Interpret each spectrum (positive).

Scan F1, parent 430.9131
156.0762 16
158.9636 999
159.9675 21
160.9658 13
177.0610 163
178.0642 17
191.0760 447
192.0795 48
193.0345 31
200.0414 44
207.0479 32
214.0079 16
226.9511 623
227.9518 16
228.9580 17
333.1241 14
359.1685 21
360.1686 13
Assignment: Probably not a sample metabolite as such: salt cluster ion, C6O6F9Na4+. Confidence 0.95. It comes off at 54 s.

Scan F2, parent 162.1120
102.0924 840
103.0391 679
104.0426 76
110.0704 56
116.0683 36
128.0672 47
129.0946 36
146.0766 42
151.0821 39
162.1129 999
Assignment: Composition C7H16NO3+; not identified further. A better scan would help confirm this. It comes off at 58 s.

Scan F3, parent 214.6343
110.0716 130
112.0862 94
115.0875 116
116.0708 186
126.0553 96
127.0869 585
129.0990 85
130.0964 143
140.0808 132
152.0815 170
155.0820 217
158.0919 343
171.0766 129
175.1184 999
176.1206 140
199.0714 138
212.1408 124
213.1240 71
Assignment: No annotation. It comes off at 74 s.

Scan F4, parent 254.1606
98.0603 57 C5H8NO+ loss of C6H12N4O
110.0702 13
112.0874 11
122.0958 22
125.0706 113 C6H9N2O+ loss of C5H11N3O
166.1342 46 C9H16N3+ loss of C2H4N2O2
167.1177 380 C9H15N2O+ loss of C2H5N3O
168.1200 48
177.1008 12
194.1281 262 C10H16N3O+ loss of CH4N2O
195.1122 999 C10H15N2O2+ loss of CH5N3
196.1152 114
220.1084 27
237.1330 19
254.1602 132 C11H20N5O2+ (precursor)
Assignment: [M+H]+ of C11H19N5O2; a weak lead is Verpacamide A, NC(N)=NCCCC1NC(=O)C2CCCN2C1=O or something close to it. Likely class: Carboxylic acids and derivatives. Confidence 0.59. It comes off at 77 s.
Ranked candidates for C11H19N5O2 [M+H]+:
  Verpacamide A, NC(N)=NCCCC1NC(=O)C2CCCN2C1=O 0.59
  something else 0.41

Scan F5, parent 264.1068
100.0401 133 C4H6NO2+ loss of C6H12O5
109.0288 58 C6H5O2+ loss of C4H13NO5
110.0716 111
125.0726 58
130.0499 126 C5H8NO3+ loss of C5H10O4
136.0392 302 C7H6NO2+ loss of C3H12O5
139.0460 62
140.0744 74
148.0590 99
150.0577 81
157.0617 63
168.0658 229 C8H10NO3+ loss of C2H8O4
185.0550 235
186.0754 154 C8H12NO4+ loss of C2H6O3
203.0695 77
204.0869 999 C8H14NO5+ loss of C2H4O2
222.0981 169 C8H16NO6+ loss of C2H2O
246.1032 64
Assignment: Ion formula probably C10H18NO7+. Confidence 0.78. It comes off at 85 s.

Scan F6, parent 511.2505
127.0858 999 C6H11N2O+
155.0811 900 C7H11N2O2+
156.0831 104
171.0761 149 C7H11N2O3+
187.1075 851 C8H15N2O3+
188.1090 83
228.0969 97 C9H14N3O4+
244.1291 234 C10H18N3O4+
250.1178 162 C12H16N3O3+
268.1274 281
297.1554 73
325.1501 231 C14H21N4O5+ loss of C8H14N2O3
357.1772 516 C15H25N4O6+ loss of C7H10N2O2
358.1794 110
454.2285 338 C20H32N5O7+ loss of C2H3NO
455.2303 84
493.2396 62 C22H33N6O7+ loss of H2O
511.2522 370 C22H35N6O8+ (precursor)
Assignment: [M+H]+ of C22H34N6O8; a weak lead is CC(NC(=O)C1CCCN1C(=O)CNC(=O)C1CC(O)CN1C(=O)C1CCCN1C(=O)CN)C(=O)O or something close to it. Likely class: Polypeptides. Confidence 0.57. It comes off at 106 s.
Ranked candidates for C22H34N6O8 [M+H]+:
  CC(NC(=O)C1CCCN1C(=O)CNC(=O)C1CC(O)CN1C(=O)C1CCCN1C(=O)CN)C(=O)O 0.57
  something else 0.43

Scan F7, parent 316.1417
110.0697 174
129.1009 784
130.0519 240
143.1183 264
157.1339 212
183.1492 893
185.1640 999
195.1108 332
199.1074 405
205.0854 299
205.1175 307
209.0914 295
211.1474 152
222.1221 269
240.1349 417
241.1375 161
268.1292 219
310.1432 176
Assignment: Fragments with one fitting formula: 157.1339 C8H17N2O+, 143.1183 C7H15N2O+. It comes off at 113 s.

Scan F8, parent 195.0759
98.0604 126 C5H8NO+ loss of C4H3NO2
103.0537 47 C8H7+ loss of CH4N2O3
110.0735 87
117.0580 45
120.0791 75
121.0816 45
124.1097 67
125.0700 999 C6H9N2O+ loss of C3H2O2
126.0712 85
130.0645 173
132.0819 58
153.0644 49
154.0708 195
159.0894 60
169.1313 109
170.0603 153
185.0985 41
195.0741 84 C9H11N2O3+ (precursor)
Assignment: C9H11N2O3+; most likely C9H10N2O3 as [M+H]+. No structure assigned. A better scan would help confirm this. Confidence 0.78. It comes off at 116 s.

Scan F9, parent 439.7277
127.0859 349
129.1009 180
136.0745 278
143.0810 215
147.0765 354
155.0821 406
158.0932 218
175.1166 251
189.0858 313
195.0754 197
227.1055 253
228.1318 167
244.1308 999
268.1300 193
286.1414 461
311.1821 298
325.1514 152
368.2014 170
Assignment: Fragments with one fitting formula: 143.0810 C6H11N2O2+. It comes off at 118 s.

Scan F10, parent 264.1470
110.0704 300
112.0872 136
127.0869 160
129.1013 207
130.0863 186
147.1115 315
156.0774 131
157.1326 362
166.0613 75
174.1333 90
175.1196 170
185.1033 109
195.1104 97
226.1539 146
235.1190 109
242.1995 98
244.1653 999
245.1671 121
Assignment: Fragments with one fitting formula: 147.1115 C6H15N2O2+, 130.0863 C6H12NO2+, 127.0869 C6H11N2O+, 110.0704 C5H8N3+. Commonly read as 110.0704 (histidine immonium), though other structures fit. It comes off at 119 s.

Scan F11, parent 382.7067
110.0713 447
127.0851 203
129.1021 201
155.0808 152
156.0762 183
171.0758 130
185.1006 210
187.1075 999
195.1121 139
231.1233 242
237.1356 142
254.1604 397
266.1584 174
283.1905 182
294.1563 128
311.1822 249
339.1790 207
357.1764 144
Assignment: Fragments with one fitting formula: 171.0758 C7H11N2O3+. It comes off at 120 s.

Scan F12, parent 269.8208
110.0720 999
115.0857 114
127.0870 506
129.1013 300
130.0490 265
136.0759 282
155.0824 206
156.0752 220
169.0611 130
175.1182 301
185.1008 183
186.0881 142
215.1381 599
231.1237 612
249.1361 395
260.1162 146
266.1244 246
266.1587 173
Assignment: Not annotated. It comes off at 122 s.

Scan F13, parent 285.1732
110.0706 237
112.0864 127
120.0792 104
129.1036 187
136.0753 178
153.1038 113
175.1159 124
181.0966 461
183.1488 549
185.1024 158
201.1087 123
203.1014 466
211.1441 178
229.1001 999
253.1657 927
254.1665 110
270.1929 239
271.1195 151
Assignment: Fragments with one fitting formula: 112.0864 C5H10N3+, 110.0706 C5H8N3+. Commonly read as 110.0706 (histidine immonium), though other structures fit. It comes off at 122 s.

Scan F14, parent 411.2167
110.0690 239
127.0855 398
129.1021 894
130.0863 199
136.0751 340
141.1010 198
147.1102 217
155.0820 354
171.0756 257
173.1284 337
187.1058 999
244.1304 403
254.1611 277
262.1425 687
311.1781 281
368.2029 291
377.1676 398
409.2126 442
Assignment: Fragments with one fitting formula: 171.0756 C7H11N2O3+, 130.0863 C6H12NO2+. It comes off at 123 s.

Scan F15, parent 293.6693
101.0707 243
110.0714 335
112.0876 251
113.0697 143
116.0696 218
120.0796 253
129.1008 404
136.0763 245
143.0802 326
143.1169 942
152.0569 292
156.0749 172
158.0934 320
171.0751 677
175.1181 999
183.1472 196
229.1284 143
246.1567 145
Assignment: No annotation. It comes off at 124 s.

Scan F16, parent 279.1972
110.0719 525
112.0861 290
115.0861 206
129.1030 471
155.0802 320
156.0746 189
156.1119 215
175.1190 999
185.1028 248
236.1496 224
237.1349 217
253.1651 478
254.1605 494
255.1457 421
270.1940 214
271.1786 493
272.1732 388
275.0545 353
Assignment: Fragments with one fitting formula: 129.1030 C6H13N2O+. It comes off at 126 s.

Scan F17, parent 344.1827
102.0535 74
110.0714 81 C5H8N3+
116.0707 511 C5H10NO2+
127.0864 371 C6H11N2O+
129.1011 91 C6H13N2O+
155.0814 408 C7H11N2O2+ loss of C8H15NO4
156.0796 83 C11H10N+ loss of C4H16N2O6
173.1249 80
175.1206 82
181.0963 99 C9H13N2O2+ loss of C6H13NO4
187.1064 999 C8H15N2O3+ loss of C7H11NO3
188.1088 123
201.1227 432 C9H17N2O3+ loss of C6H9NO3
227.1020 473 C10H15N2O4+ loss of C5H11NO2
228.1032 73
229.1177 128 C10H17N2O4+ loss of C5H9NO2
230.1129 137 C9H16N3O4+ loss of C6H10O2
244.1295 284 C10H18N3O4+ loss of C5H8O2
Assignment: Ion formula probably C15H26N3O6+. Confidence 0.87. It comes off at 127 s.

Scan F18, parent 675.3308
112.0880 26
157.1068 25
226.1180 21 C10H16N3O3+
227.1014 29 C10H15N2O4+
241.1297 132 C10H17N4O3+
243.1344 24
259.0919 21
269.1244 66
286.1499 29
341.2189 24
511.2499 34
528.2780 47
529.2647 37
546.2897 102
547.2902 24
658.3055 119 C27H44N7O12+ loss of NH3
659.3127 37 C27H45N7O12+•
675.3318 999 C27H47N8O12+ (precursor)
Assignment: C27H47N8O12+; most likely C27H46N8O12 as [M+H]+. No structure assigned. Likely class: Polypeptides. Confidence 0.88. It comes off at 128 s.
Ranked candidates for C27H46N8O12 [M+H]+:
  CC(C)CC(NC(=O)C(CCC(=O)O)NC(=O)C(N)CCCN=C(N)N)C(=O)NC(CCC(=O)O)C(=O)NC(CCC(=O)O)C(=O)O 0.16
  CCC(C)C(NC(=O)C(CCC(=O)O)NC(=O)C(N)CCCNC(=N)N)C(=O)NC(CCC(=O)O)C(=O)NC(CCC(=O)O)C(=O)O (in silico) 0.05
  something else 0.79

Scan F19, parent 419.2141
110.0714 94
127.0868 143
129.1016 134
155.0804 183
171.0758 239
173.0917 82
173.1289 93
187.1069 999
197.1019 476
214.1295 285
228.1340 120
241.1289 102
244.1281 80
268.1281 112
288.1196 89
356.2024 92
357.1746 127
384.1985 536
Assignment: Fragments with one fitting formula: 171.0758 C7H11N2O3+, 127.0868 C6H11N2O+. It comes off at 130 s.

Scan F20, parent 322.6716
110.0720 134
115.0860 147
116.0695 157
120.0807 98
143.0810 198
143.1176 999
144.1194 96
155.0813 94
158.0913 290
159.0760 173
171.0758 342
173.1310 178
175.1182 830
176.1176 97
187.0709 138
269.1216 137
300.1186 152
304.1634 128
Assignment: Fragments with one fitting formula: 120.0807 C8H10N+, 116.0695 C5H10NO2+, 115.0860 C5H11N2O+. It comes off at 132 s.

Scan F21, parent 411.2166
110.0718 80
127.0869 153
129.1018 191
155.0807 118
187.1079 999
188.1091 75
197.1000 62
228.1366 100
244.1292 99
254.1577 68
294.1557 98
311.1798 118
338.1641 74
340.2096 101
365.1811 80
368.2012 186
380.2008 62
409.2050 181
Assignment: Fragments with one fitting formula: 127.0869 C6H11N2O+. It comes off at 133 s.

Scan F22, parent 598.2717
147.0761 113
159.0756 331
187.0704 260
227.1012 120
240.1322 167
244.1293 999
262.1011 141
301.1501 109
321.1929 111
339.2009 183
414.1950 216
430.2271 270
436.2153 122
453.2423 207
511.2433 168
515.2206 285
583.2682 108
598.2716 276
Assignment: Fragments with one fitting formula: 159.0756 C6H11N2O3+, 147.0761 C5H11N2O3+. It comes off at 134 s.

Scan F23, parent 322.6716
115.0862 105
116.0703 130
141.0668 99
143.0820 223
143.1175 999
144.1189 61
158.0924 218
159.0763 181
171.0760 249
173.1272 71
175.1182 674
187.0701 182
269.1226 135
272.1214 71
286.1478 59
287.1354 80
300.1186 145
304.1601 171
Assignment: Fragments with one fitting formula: 116.0703 C5H10NO2+, 115.0862 C5H11N2O+. It comes off at 135 s.

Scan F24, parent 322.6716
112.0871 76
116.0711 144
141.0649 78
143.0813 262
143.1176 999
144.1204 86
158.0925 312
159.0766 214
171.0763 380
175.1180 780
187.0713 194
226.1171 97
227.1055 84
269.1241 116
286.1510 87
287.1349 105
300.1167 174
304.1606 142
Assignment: Fragments with one fitting formula: 116.0711 C5H10NO2+. It comes off at 136 s.

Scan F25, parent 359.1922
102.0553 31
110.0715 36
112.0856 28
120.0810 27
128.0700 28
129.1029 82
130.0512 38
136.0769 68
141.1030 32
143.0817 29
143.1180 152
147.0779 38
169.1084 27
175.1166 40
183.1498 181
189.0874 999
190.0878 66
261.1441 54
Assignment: Fragments with one fitting formula: 143.1180 C7H15N2O+, 129.1029 C6H13N2O+. It comes off at 137 s.

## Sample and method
Organism or sample type: Cutibacterium acnes
MS platform: maXis
Treatment: monoculture
Medium: BHI liquid medium
Material: culture supernatant XAD16 extract
Method: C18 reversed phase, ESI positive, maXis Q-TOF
Strain: KPA171202
Setting: anaerobic culture
Data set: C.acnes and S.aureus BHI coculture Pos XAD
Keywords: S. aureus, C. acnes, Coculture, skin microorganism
